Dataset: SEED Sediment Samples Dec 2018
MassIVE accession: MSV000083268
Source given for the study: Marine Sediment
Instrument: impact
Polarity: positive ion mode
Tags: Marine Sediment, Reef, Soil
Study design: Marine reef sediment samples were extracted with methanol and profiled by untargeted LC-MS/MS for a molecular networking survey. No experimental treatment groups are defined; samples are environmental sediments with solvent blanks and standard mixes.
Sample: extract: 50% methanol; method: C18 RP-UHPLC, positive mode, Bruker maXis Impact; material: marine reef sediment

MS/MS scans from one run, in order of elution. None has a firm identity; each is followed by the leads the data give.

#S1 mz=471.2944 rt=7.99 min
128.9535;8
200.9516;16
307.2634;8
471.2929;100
Best ion formula, uncertain: C25H43O8+. A better scan would help confirm this.

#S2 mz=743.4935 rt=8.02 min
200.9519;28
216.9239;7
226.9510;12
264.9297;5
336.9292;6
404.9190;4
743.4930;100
Best ion formula, uncertain: C38H72NaO12+. This ion alone may not settle the call.

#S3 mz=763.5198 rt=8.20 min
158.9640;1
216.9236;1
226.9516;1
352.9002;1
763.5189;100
Best ion formula, uncertain: C38H76NaO13+. A better scan would help confirm this.
